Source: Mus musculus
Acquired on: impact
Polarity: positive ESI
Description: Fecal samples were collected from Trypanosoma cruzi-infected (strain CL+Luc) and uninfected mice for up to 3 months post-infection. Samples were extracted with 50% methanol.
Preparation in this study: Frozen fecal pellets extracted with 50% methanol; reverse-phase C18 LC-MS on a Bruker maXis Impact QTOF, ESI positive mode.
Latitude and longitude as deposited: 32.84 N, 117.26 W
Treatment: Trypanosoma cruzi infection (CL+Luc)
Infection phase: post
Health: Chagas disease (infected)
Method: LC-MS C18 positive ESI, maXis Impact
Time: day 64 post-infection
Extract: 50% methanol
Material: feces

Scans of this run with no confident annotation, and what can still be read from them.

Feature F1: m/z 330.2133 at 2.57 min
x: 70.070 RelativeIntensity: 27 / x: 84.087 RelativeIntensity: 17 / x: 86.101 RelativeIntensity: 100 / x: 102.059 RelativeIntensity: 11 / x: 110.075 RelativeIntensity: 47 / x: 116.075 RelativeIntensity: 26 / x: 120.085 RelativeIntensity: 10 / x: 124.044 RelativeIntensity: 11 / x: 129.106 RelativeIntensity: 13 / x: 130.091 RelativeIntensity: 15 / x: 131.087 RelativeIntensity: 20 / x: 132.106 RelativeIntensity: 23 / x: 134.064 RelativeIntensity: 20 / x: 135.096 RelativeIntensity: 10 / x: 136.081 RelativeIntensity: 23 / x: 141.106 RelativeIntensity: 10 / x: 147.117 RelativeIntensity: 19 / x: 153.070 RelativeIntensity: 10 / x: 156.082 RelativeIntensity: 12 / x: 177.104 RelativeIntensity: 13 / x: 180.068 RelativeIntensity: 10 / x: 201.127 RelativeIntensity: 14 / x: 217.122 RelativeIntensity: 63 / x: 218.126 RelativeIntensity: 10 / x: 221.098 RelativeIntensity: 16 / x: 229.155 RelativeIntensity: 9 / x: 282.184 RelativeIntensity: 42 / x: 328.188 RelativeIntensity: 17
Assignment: No confident match or formula.

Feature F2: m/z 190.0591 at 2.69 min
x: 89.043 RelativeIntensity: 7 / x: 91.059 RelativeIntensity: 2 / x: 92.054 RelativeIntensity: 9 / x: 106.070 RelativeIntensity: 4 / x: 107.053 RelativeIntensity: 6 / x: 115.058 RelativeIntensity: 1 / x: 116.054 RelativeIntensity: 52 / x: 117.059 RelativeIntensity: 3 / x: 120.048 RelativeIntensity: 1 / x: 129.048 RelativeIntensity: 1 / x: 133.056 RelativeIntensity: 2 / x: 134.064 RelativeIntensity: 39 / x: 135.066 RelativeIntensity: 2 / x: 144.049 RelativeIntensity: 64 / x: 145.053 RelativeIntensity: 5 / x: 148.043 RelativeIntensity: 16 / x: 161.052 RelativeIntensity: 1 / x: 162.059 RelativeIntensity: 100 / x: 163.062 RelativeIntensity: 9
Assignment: Likely aluminium adduct ion: AlC10H11O2+. Estimated probability 0.58.

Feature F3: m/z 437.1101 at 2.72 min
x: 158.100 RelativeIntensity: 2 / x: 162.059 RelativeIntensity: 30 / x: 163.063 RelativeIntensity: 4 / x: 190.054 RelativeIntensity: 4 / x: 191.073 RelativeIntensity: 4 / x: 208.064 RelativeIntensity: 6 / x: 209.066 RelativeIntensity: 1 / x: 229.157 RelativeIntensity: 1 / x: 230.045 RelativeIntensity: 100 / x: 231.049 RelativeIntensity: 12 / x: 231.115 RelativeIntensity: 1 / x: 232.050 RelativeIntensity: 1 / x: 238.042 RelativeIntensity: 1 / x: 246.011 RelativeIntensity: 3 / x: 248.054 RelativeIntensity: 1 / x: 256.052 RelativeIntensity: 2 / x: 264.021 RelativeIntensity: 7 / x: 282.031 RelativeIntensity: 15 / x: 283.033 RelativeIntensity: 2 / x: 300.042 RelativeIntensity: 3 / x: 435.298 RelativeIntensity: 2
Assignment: No annotation.

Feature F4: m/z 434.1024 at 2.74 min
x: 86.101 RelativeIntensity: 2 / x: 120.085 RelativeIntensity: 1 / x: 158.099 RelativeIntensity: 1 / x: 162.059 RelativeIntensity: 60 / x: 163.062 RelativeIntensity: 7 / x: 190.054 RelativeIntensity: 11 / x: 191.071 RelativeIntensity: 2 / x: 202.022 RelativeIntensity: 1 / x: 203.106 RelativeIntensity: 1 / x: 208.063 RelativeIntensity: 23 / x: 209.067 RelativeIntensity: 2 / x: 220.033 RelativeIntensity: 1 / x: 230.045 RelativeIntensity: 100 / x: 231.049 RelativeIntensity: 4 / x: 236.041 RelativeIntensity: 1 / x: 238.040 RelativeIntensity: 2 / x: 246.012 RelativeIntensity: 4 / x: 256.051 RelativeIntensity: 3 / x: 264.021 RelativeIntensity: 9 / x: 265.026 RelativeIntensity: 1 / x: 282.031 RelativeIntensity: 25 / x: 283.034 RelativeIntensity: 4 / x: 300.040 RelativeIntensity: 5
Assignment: Ranked ion formulas (unconfirmed): C19H20N3O7S+ (98% of fragment height).

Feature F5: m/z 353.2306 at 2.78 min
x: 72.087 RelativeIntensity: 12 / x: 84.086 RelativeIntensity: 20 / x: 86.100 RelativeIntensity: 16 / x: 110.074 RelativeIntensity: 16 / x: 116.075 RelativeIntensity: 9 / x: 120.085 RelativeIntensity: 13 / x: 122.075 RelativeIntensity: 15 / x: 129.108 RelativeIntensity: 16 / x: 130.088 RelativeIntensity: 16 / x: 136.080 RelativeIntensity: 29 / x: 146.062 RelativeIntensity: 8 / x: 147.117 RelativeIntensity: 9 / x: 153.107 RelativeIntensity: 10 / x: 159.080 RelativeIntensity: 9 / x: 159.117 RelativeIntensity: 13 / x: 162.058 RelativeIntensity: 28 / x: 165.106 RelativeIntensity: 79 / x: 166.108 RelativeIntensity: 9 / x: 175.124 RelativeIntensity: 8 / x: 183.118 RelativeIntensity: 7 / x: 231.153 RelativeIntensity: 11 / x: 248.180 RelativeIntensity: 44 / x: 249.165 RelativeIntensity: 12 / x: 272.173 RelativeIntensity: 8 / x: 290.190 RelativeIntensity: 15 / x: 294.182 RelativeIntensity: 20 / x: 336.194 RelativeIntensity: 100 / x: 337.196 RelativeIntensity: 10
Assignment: Tentative composition C18H34NaO5+. The call may need more than this one scan. Some main peaks are unassigned, so the spectrum may be mixed.

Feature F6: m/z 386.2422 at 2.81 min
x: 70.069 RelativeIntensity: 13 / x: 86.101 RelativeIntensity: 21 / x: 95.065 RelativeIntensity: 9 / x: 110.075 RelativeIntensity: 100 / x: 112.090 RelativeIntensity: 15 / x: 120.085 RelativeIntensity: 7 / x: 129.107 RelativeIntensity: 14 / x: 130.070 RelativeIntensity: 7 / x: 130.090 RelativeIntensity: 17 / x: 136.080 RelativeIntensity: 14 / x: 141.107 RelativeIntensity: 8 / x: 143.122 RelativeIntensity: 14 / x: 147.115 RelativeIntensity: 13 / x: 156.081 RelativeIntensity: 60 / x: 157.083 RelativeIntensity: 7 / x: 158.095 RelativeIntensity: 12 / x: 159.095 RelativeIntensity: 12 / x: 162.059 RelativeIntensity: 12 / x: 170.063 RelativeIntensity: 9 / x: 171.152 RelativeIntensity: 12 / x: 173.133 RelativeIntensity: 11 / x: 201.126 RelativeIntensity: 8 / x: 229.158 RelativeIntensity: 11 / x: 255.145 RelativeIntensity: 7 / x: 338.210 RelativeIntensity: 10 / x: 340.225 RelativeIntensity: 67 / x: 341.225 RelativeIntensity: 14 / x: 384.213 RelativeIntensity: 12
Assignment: Tentative composition C17H32N5O5+. Another ion of the same compound would help confirm this.

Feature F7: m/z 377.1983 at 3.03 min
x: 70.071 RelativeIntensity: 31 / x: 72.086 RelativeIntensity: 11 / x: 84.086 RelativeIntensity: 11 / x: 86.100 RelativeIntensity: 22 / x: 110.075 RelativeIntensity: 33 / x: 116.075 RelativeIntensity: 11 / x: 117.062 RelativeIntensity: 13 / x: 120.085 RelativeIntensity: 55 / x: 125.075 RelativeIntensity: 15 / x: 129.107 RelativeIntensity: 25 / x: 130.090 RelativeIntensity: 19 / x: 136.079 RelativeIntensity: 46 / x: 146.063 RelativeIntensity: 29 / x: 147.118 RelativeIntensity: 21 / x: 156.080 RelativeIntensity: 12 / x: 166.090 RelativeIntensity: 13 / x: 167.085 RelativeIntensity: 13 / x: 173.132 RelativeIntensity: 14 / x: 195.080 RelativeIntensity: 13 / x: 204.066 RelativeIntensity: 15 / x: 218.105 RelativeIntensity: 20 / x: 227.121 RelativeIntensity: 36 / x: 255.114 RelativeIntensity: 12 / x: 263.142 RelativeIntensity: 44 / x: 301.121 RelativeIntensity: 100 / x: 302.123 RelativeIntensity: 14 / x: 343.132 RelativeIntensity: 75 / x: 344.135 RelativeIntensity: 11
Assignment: No annotation.

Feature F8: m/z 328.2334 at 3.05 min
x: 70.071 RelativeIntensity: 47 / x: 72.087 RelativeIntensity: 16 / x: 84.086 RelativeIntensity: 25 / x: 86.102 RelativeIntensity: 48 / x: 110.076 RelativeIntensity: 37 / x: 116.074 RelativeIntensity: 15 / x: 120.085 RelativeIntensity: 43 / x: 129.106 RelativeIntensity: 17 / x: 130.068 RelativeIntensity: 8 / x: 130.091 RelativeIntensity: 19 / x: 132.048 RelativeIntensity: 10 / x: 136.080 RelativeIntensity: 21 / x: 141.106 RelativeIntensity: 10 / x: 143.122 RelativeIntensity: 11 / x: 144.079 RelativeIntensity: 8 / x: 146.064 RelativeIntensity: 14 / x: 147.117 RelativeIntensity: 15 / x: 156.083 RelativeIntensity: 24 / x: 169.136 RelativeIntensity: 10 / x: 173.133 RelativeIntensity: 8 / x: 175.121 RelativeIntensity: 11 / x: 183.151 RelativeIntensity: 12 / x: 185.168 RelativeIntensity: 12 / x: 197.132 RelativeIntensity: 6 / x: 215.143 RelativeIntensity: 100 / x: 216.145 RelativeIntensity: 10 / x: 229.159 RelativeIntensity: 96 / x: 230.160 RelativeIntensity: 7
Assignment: Tentative composition C14H34NO7+. The call may need more than this one scan. Some main peaks are unassigned, so the spectrum may be mixed.

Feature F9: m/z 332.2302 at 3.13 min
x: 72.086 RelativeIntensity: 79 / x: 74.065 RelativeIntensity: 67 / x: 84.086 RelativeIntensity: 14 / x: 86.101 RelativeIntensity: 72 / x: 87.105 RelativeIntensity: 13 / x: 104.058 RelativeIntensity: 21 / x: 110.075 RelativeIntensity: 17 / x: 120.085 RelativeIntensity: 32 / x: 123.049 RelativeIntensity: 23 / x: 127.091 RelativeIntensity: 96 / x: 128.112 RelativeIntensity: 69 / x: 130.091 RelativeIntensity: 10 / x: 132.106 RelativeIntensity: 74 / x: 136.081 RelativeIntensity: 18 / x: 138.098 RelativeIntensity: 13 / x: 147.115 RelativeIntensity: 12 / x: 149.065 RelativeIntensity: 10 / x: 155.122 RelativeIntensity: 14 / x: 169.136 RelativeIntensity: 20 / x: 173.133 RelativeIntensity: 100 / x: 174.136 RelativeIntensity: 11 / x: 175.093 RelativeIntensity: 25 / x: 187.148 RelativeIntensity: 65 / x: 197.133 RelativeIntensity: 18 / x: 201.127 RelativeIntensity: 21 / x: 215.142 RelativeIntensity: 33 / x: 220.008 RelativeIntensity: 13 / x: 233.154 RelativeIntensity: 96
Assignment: Unassigned.

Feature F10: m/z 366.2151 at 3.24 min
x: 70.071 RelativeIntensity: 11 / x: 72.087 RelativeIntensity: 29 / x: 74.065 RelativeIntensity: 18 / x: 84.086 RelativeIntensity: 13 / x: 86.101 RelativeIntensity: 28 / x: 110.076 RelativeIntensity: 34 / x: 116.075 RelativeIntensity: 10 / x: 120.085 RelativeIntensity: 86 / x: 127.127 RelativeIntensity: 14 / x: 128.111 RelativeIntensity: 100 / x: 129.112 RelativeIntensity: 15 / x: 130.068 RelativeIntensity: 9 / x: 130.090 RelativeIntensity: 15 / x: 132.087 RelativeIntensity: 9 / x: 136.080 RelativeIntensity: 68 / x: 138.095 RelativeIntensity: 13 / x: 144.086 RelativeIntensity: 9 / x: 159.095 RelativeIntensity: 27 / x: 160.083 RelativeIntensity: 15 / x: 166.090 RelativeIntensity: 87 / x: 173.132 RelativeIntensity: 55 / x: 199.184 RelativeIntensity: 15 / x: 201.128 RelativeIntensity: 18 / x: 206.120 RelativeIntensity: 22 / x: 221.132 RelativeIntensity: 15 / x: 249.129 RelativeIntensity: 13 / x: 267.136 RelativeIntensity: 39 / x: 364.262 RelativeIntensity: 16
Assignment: Not annotated.

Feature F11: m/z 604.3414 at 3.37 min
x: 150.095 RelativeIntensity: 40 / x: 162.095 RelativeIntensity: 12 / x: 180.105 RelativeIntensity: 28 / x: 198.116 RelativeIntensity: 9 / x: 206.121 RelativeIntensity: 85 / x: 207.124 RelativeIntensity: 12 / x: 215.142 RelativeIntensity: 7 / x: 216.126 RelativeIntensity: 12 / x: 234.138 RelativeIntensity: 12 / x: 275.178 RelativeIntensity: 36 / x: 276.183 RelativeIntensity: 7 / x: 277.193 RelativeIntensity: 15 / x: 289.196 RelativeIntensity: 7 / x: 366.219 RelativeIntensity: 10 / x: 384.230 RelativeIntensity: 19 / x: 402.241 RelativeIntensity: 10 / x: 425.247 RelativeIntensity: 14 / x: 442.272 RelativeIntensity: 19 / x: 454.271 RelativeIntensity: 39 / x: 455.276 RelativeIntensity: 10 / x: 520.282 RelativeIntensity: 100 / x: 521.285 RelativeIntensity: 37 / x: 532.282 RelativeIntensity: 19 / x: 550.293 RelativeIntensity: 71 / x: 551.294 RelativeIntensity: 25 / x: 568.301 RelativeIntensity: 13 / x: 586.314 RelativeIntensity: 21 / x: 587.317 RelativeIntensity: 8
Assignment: Ranked ion formulas (unconfirmed): C32H50N3O6S+ (100% of fragment height).

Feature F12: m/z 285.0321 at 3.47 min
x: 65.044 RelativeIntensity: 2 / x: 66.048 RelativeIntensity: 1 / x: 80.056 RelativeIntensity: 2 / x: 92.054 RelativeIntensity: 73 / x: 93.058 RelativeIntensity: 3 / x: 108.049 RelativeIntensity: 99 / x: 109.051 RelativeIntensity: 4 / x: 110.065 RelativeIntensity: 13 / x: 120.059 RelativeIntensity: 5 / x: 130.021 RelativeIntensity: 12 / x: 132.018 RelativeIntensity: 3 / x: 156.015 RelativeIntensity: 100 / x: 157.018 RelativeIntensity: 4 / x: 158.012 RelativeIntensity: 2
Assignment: Ranked ion formulas (unconfirmed): C7H14N2O6PS+ (87% of fragment height).

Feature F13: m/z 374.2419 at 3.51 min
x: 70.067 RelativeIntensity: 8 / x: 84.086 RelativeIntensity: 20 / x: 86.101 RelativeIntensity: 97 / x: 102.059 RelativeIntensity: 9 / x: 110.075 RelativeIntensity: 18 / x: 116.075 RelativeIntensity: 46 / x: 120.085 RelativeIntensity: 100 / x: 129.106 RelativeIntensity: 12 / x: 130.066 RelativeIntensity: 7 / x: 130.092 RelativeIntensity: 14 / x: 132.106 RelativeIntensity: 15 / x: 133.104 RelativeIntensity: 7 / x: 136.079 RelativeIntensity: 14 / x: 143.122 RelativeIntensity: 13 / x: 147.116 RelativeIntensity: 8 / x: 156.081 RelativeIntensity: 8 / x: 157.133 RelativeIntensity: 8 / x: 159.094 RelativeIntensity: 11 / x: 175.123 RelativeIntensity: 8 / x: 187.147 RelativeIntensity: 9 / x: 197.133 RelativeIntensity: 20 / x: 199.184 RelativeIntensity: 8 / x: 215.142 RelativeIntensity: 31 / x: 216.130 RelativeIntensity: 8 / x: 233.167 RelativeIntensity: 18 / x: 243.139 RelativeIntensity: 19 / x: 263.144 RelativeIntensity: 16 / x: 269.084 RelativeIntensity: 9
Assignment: No confident match or formula.

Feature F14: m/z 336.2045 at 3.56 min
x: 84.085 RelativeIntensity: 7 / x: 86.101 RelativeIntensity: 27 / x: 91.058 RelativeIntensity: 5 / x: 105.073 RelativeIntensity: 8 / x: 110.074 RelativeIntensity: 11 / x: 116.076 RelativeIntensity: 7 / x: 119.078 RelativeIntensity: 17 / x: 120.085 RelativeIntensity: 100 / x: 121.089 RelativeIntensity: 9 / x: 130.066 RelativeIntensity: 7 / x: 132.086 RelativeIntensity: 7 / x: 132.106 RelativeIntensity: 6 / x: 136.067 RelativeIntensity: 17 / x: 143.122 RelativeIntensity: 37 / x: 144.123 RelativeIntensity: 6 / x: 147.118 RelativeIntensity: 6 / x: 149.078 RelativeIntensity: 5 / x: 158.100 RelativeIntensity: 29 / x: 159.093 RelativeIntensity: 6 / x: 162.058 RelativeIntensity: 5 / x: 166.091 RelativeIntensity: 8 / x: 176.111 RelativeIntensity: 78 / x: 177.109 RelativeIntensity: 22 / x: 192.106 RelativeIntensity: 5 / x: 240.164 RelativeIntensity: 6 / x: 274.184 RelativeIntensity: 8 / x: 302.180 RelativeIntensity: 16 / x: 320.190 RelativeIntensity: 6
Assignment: Unassigned.

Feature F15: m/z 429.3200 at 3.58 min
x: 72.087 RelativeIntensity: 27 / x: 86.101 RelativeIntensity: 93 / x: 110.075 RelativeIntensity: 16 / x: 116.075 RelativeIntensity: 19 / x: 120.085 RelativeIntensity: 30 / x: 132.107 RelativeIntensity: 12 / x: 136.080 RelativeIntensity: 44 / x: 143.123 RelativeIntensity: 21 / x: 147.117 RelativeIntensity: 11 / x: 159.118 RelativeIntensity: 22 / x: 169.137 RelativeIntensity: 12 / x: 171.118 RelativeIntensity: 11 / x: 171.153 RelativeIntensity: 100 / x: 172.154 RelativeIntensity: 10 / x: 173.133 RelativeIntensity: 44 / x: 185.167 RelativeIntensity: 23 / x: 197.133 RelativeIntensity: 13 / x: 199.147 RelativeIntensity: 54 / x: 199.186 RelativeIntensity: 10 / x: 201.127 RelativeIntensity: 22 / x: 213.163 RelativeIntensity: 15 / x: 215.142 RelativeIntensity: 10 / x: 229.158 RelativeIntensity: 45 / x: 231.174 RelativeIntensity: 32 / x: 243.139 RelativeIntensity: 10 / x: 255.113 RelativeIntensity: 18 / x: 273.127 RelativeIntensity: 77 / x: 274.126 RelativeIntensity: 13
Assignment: No annotation.

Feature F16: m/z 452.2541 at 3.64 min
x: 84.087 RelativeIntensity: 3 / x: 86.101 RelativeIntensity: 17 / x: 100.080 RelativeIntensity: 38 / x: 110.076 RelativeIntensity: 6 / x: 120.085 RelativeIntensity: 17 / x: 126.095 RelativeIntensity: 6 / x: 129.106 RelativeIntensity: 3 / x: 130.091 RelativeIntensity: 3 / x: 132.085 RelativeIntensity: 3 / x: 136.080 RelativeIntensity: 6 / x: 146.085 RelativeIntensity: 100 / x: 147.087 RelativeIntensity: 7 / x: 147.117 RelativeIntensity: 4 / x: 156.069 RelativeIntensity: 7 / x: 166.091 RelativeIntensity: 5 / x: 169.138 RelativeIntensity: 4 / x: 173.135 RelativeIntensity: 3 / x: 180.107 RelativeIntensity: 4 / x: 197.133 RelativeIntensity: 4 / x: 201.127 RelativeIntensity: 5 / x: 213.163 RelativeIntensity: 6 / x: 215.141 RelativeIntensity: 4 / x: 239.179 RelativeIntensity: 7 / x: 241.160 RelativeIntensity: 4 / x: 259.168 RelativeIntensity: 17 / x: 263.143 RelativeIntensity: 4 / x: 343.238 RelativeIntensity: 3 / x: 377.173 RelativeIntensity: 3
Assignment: Tentative composition C20H38NO10+. The call may need more than this one scan. Some main peaks are unassigned, so the spectrum may be mixed.

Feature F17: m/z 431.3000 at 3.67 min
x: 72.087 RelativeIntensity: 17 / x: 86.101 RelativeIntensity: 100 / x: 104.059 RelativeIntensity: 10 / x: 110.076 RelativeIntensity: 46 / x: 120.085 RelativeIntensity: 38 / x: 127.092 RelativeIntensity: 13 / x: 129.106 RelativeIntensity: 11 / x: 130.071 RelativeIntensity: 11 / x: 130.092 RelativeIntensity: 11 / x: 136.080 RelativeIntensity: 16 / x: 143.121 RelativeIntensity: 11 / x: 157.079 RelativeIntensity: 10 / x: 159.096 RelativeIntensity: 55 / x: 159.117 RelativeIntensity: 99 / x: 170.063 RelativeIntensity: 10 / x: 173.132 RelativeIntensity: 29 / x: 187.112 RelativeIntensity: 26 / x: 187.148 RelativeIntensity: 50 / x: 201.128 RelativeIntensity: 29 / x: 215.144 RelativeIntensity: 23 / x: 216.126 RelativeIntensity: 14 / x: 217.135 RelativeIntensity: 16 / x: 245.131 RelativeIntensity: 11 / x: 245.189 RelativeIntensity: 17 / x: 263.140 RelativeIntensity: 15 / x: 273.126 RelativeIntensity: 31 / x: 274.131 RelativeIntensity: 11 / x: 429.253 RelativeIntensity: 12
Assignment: No annotation.

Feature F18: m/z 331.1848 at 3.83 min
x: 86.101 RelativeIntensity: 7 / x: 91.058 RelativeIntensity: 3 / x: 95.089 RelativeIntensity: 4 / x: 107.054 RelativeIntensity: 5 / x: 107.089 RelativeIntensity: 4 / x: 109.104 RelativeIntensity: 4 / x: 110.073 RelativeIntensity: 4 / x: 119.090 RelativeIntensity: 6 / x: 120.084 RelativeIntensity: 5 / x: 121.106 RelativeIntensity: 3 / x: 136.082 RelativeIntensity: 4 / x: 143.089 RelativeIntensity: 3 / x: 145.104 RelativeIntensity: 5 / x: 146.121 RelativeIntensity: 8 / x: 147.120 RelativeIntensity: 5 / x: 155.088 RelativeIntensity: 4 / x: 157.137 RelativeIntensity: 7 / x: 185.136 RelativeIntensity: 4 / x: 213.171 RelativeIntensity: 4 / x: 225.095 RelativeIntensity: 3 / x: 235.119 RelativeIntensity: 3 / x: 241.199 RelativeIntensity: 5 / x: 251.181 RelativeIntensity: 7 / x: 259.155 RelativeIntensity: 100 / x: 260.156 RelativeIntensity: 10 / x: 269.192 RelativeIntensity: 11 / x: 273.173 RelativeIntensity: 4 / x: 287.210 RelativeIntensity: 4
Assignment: Ranked ion formulas (unconfirmed): C19H27N2OS+ (57% of fragment height).

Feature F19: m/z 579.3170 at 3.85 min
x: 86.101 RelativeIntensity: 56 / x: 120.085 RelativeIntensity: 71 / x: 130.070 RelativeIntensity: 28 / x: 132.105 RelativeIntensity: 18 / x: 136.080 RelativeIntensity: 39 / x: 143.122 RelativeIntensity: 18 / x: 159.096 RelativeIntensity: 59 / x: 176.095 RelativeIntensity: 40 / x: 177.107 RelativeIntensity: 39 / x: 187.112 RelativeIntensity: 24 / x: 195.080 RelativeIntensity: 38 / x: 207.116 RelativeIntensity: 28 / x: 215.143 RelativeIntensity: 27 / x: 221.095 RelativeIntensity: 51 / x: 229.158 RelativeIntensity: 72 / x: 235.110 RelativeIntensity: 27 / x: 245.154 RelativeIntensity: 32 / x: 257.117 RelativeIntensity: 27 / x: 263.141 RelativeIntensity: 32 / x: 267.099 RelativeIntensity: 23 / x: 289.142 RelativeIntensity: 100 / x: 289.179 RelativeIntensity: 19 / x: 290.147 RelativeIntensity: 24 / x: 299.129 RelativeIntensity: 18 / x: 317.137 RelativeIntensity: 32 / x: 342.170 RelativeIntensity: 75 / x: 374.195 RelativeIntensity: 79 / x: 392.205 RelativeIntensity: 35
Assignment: Tentative composition C30H44N4NaO6+. Another ion of the same compound would help confirm this. Estimated probability 0.69.
Peaks:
- 374.195 C19H29NNaO5+
- 195.080 C12H12NaO+
- 187.112 C13H15O+
